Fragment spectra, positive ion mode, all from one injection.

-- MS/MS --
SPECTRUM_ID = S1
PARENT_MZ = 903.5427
454.2801|6
453.2793|25
452.2762|100 <C21H43NO7P+>
435.2665|5
434.2682|27 <C28H36NO3+>
391.2229|4
312.2604|13
311.2572|48 <C19H35O3+>
280.2635|4
184.0751|4 <C12H10NO+>
ID: Best ion formula, uncertain: C42H85N2O14P2+. Confidence 0.82. tR 368 s.

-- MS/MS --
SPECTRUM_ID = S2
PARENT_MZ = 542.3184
542.3199|8 <C26H50NNaO7P+ (precursor)>
484.2502|9
483.2475|36 <C23H41NaO7P+>
359.2583|9 <C23H35O3+>
338.2786|14
337.2728|63 <C21H37O3+>
240.1006|3
184.0746|52 <C12H10NO+>
164.9953|4
146.9850|100
137.1328|3
104.1103|16
95.0893|6
86.1012|7
81.0749|4
ID: C26H50NNaO7P+; most likely C26H50NO7P as [M+Na]+. No structure assigned. Confidence 0.97. tR 377 s.

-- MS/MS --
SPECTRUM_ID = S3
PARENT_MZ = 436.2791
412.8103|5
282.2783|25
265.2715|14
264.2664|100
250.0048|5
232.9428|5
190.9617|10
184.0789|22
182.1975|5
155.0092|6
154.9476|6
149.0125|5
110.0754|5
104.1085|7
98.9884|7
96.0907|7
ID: Best ion formula, uncertain: C21H43NO6P+. A better scan would help confirm this. tR 380 s.

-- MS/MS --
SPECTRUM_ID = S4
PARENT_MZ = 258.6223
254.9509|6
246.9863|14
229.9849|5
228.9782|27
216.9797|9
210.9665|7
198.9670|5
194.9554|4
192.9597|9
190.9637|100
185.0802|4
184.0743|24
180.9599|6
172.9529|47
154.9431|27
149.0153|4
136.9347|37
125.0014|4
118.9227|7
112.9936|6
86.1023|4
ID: Reads as inorganic or metal-containing ion. Confidence 0.80. tR 380 s.

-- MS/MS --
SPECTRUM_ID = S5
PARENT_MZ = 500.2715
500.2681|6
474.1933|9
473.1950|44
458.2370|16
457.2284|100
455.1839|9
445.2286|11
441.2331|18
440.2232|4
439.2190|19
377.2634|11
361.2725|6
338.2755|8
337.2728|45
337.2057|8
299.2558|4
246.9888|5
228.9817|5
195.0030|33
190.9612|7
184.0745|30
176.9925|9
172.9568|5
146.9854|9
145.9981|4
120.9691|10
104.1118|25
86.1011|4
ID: The ion is C23H44NNaO7P+. A better scan would help confirm this. tR 381 s.

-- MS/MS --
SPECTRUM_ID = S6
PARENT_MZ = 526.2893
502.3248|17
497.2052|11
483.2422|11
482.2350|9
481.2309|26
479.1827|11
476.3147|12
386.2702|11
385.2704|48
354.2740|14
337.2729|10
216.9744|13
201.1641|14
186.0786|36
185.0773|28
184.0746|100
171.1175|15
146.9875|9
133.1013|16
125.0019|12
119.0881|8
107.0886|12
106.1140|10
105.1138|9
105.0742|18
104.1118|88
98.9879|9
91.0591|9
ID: Best ion formula, uncertain: C27H45NO7P+. tR 382 s.

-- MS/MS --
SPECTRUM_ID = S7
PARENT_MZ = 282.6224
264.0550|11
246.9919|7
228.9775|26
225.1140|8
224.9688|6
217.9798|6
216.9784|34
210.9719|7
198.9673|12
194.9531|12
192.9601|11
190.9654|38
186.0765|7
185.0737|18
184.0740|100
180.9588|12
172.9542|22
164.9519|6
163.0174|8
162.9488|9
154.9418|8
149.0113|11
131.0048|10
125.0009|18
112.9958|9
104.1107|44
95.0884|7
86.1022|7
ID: Reads as inorganic or metal-containing ion. A better scan would help confirm this. Confidence 0.78. tR 382 s.

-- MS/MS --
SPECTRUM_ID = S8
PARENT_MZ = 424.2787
350.2393|4
270.2798|18 <C17H36NO+>
253.2709|23
252.2677|100 <C17H34N+>
155.0143|4
112.1157|4
ID: A weak lead: LPE O-15:1, C20H42NO6P, [M+H]+. A better scan would help confirm this. Confidence 0.57. tR 385 s.

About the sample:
Source: Mus musculus
Instrument: maXis 4G
Study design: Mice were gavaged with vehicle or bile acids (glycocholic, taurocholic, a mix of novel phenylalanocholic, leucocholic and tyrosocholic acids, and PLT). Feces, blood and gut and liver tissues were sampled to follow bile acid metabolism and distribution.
Material: colon
Treatment: PLT bile acid gavage
Extract: methanol-water (7:3)
Data set: Bile acids gavage experiment
Tags: bile acids, mice
MassIVE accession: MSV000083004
